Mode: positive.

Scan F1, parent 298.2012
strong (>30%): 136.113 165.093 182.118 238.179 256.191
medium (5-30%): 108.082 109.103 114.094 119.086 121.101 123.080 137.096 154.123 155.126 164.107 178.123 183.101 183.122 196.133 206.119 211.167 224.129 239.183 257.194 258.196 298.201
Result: Best ion formula, uncertain: C16H28NO4+. It comes off at 4.5 min.
Peak formulas, by exact mass: 108.082 = C7H10N+ loss of C9H18O4; 109.103 = C8H13+ loss of C8H15NO4; 119.086 = C9H11+ loss of C7H17NO4; 121.101 = C9H13+ loss of C7H15NO4; 123.080 = C8H11O+ loss of C8H17NO3; 136.113 = C9H14N+ loss of C7H14O4; 137.096 = C9H13O+ loss of C7H15NO3; 154.123 = C9H16NO+ loss of C7H12O3; 164.107 = C10H14NO+ loss of C6H14O3; 165.093 = C10H13O2+ loss of C6H15NO2; 178.123 = C11H16NO+ loss of C5H12O3; 182.118 = C10H16NO2+ loss of C6H12O2; 183.101 = C10H15O3+ loss of C6H13NO; 196.133 = C11H18NO2+ loss of C5H10O2; 224.129 = C12H18NO3+ loss of C4H10O; 238.179 = C14H24NO2+ loss of C2H4O2; 256.191 = C14H26NO3+ loss of C2H2O; 298.201 = precursor

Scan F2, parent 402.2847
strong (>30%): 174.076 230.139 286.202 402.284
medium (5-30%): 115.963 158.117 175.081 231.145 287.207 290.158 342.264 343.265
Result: Precursor loses C2H4O2 to 342.264. Formula candidates: C21H40NO6+ (score 0.68, explains 69%). Under C21H40NO6+: fragments: 342.264 C19H36NO4+, 290.158 C13H24NO6+, 286.202 C15H28NO4+, 230.139 C11H20NO4+, 174.076 C7H12NO4+, 158.117 C8H16NO2+. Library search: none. It comes off at 4.9 min.

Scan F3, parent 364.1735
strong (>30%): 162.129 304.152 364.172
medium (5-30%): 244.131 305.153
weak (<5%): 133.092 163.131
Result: Likely formula C17H27NO6 ([M+Na]+, ion C17H27NNaO6+). It comes off at 4.5 min.
Peak formulas, by exact mass: 162.129 = C11H16N+; 244.131 = C13H19NNaO2+ loss of C4H8O4; 304.152 = C15H23NNaO4+ loss of C2H4O2; 364.172 = precursor

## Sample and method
Sample origin: Solanum lycopersicum
Instrument: maXis
Preparation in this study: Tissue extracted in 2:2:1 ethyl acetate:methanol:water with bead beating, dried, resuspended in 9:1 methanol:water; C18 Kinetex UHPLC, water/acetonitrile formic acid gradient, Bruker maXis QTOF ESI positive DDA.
Sample: method: maXis QTOF, C18, positive mode; material: petiole
Dataset: 3D Nightshade MaXis
Tags: Plant, Metabolomics, Untargeted Metabolomics, Nightshade
